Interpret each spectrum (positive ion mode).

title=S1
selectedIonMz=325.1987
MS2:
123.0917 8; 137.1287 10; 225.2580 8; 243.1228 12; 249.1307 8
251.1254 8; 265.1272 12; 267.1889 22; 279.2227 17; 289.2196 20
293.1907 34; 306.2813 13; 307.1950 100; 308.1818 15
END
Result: The ion is C18H29O5+. This scan alone may not settle the call. Some main peaks are unassigned, so the spectrum may be mixed. Eluted at 7.2 min.

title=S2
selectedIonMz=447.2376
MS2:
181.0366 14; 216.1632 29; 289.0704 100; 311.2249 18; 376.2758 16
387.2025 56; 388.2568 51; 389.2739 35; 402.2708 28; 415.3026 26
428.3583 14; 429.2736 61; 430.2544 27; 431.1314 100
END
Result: Best ion formula, uncertain: C25H35O7+. Some main peaks are unassigned, so the spectrum may be mixed. Eluted at 7.1 min.

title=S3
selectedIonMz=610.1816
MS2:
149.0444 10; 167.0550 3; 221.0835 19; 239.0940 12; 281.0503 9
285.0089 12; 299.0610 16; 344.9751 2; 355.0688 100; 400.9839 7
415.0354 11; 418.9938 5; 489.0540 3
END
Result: Likely siloxane background ion. (p = 0.95). Eluted at 7.1 min.

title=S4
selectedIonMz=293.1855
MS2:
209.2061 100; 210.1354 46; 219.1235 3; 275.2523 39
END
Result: Best ion formula, uncertain: C16H25N2O3+. Eluted at 8.9 min.

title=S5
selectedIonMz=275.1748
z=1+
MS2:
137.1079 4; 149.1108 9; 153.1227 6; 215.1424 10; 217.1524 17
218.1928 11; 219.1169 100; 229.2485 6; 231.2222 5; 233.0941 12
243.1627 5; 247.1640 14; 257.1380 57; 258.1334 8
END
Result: Best ion formula, uncertain: C16H23N2O2+. Eluted at 7.9 min.

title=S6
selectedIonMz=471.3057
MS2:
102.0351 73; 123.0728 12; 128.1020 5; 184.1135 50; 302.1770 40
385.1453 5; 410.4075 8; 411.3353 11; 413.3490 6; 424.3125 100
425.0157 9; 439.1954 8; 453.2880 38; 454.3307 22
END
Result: Best ion formula, uncertain: C24H43N2O7+. This scan alone may not settle the call. Eluted at 9.0 min.

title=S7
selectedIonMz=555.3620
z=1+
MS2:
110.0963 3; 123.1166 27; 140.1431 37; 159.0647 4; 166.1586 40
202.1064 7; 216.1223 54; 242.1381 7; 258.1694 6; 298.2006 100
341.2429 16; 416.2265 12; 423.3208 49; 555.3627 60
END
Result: Precursor loses C5H8O4 to 423.3208. Low-mass fragments fit 166.1586 C11H20N+, 140.1431 C9H18N+, 123.1166 C9H15+. Formula candidates: C29H51N2O8+ (98% of fragment height). Eluted at 7.4 min.

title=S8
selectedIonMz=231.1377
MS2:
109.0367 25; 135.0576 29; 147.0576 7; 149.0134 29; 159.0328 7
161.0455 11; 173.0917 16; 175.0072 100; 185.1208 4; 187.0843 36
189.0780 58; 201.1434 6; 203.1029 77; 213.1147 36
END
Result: The ion is C15H19O2+. This scan alone may not settle the call. Some main peaks are unassigned, so the spectrum may be mixed. Eluted at 7.6 min.

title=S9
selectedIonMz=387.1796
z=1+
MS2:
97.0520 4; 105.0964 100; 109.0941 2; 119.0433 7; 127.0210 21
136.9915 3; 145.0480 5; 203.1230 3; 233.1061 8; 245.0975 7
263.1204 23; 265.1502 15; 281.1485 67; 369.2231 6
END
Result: The ion is C22H27O6+. Another ion of the same compound would help confirm this. Some main peaks are unassigned, so the spectrum may be mixed. Eluted at 7.9 min.

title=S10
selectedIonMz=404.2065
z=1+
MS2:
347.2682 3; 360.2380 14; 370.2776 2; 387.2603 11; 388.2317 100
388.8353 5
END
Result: Best ion formula, uncertain: C22H30NO6+. This scan alone may not settle the call. Some main peaks are unassigned, so the spectrum may be mixed. Eluted at 7.5 min.

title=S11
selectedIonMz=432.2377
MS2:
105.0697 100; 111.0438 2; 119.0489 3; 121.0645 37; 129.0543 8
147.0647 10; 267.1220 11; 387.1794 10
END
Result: Best ion formula, uncertain: C24H34NO6+. (p = 0.85). Eluted at 7.9 min.
Assigned peaks: 105.0697 C8H9+ | 121.0645 C8H9O+ | 129.0543 C6H9O3+ | 147.0647 C6H11O4+ | 267.1220 C14H19O5+ | 387.1794 C22H27O6+

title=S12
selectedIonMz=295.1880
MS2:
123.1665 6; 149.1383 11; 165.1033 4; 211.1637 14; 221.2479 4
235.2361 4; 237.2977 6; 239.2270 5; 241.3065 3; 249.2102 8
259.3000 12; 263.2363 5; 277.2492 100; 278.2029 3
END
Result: The ion is C17H27O4+. This scan alone may not settle the call. Some main peaks are unassigned, so the spectrum may be mixed. Eluted at 7.2 min.

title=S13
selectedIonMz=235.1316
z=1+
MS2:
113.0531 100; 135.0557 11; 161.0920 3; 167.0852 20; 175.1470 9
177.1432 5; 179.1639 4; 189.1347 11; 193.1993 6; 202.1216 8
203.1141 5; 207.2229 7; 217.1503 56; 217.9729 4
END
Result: The ion is C14H19O3+. This scan alone may not settle the call. Some main peaks are unassigned, so the spectrum may be mixed. Eluted at 7.3 min.

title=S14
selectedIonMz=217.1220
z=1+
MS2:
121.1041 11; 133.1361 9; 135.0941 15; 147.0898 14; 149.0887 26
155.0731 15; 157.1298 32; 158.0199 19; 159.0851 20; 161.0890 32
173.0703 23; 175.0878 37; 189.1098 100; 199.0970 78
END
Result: The ion is C14H17O2+. This scan alone may not settle the call. Some main peaks are unassigned, so the spectrum may be mixed. Eluted at 9.3 min.

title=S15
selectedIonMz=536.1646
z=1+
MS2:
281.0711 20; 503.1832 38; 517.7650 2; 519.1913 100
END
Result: Likely siloxane background ion. This scan alone may not settle the call. (p = 0.93). Eluted at 9.4 min.

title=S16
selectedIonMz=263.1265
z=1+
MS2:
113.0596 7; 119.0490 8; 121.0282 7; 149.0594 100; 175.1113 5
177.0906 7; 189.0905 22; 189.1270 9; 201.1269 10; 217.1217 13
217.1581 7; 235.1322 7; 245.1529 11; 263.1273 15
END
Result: Ion C15H19O4+, likely [M+H]+ of C15H18O4; structure open. (p = 0.70). Eluted at 7.3 min.
Assigned peaks: 113.0596 C6H9O2+ | 119.0490 C8H7O+ | 121.0282 C7H5O2+ | 149.0594 C9H9O2+ | 175.1113 C12H15O+ | 177.0906 C11H13O2+ | 189.0905 C12H13O2+ | 189.1270 C13H17O+ | 201.1269 C14H17O+ | 217.1217 C14H17O2+ | 235.1322 C14H19O3+ | 263.1273 C15H19O4+ (precursor)

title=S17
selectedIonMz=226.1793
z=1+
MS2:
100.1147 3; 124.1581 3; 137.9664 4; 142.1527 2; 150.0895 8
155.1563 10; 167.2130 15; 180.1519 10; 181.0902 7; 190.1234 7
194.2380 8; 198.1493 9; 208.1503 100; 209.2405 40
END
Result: Best ion formula, uncertain: C13H24NO2+. This scan alone may not settle the call. Some main peaks are unassigned, so the spectrum may be mixed. Eluted at 6.7 min.

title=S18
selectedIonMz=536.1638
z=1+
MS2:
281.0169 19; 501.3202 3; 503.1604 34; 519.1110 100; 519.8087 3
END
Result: Likely siloxane background ion. This scan alone may not settle the call. (p = 0.93). Eluted at 7.1 min.

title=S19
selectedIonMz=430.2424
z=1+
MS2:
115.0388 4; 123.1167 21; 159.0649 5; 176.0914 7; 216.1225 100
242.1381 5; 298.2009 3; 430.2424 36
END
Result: [M+H]+ of C21H35NO8, probably COC(=O)CCC(=O)OCCN1C(C)(C)CC(OC(=O)CCC(=O)OC)CC1(C)C. Class: Carboxylic acids and derivatives. (p = 0.76). Eluted at 8.6 min.
Chance of each structure for C21H35NO8 [M+H]+: COC(=O)CCC(=O)OCCN1C(C)(C)CC(OC(=O)CCC(=O)OC)CC1(C)C: 76% | not listed: 24%
Assigned peaks: 123.1167 C9H15+ | 159.0649 C7H11O4+ (*CCOC(=O)CCC(=O)OC) | 176.0914 C7H14NO4+ | 216.1225 C10H18NO4+ | 242.1381 C12H20NO4+ | 430.2424 C21H36NO8+ (precursor)

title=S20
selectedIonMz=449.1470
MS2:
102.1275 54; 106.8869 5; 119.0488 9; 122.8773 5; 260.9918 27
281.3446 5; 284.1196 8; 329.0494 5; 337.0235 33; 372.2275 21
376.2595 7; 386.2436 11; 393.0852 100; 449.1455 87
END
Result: Precursor loses C4H8 to 393.0852. Low-mass fragments fit 102.1275 C6H16N+. Formula candidates: C21H26N2O7P+ (59% of fragment height). Eluted at 7.0 min.

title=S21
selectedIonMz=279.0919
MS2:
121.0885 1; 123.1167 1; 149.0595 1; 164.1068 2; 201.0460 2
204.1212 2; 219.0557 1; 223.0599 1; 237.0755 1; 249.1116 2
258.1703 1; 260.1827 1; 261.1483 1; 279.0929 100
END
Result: Tentatively Triphenylphosphine oxide, O=P(c1ccccc1)(c1ccccc1)c1ccccc1 or a related isomer (C18H15OP, [M+H]+). Eluted at 7.3 min.

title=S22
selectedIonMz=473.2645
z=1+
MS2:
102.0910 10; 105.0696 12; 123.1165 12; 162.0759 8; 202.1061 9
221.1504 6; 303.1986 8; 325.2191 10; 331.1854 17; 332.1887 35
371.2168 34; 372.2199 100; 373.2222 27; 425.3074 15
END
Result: Low-mass fragments fit 123.1165 C9H15+, 105.0696 C8H9+. Eluted at 9.4 min.

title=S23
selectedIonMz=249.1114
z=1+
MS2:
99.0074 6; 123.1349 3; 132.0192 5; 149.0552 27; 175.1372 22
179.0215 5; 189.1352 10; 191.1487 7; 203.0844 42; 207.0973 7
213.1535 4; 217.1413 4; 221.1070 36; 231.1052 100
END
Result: The ion is C14H17O4+. This scan alone may not settle the call. Some main peaks are unassigned, so the spectrum may be mixed. Eluted at 7.0 min.

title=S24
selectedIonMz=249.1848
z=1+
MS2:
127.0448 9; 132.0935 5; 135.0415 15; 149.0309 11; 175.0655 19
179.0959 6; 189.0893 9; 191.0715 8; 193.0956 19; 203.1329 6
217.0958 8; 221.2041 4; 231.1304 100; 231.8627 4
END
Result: The ion is C16H25O2+. This scan alone may not settle the call. Some main peaks are unassigned, so the spectrum may be mixed. Eluted at 9.5 min.

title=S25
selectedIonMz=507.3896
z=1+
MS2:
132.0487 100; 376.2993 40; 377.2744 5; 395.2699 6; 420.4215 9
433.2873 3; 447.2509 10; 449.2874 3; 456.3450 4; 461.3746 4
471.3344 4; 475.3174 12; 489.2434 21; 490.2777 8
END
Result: Best ion formula, uncertain: C28H51N4O4+. This scan alone may not settle the call. Some main peaks are unassigned, so the spectrum may be mixed. Eluted at 8.5 min.

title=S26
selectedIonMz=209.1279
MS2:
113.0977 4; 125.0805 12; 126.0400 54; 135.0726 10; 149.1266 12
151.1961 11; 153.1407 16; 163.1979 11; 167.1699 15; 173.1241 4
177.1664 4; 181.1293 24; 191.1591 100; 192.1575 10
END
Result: Best ion formula, uncertain: C11H17N2O2+. Some main peaks are unassigned, so the spectrum may be mixed. Eluted at 8.6 min.

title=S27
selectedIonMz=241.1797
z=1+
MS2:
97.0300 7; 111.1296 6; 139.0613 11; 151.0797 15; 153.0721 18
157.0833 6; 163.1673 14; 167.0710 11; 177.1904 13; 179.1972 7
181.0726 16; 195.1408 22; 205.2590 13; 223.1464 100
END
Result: The ion is C14H25O3+. This scan alone may not settle the call. Some main peaks are unassigned, so the spectrum may be mixed. Eluted at 9.6 min.

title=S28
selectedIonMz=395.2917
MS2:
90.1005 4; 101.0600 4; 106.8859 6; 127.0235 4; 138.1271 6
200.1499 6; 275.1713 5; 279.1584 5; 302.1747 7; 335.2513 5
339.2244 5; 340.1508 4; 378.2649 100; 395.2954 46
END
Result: Best ion formula, uncertain: C22H39N2O4+. This scan alone may not settle the call. (p = 0.53). Eluted at 8.0 min.
Assigned peaks: 101.0600 C5H9O2+ | 138.1271 C9H16N+ | 279.1584 C16H23O4+ | 378.2649 C22H36NO4+

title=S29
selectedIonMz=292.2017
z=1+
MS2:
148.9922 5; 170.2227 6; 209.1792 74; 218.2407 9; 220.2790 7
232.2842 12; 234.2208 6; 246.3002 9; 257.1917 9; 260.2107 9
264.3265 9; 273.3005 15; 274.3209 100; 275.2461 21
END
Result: Best ion formula, uncertain: C16H26N3O2+. This scan alone may not settle the call. Eluted at 7.9 min.

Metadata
Source: Homo sapiens
MS platform: LTQ Orbitrap Velos
Method: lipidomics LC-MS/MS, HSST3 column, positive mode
Time: 36 h
Material: primary lung fibroblasts
Treatment: mock infection (control)
Data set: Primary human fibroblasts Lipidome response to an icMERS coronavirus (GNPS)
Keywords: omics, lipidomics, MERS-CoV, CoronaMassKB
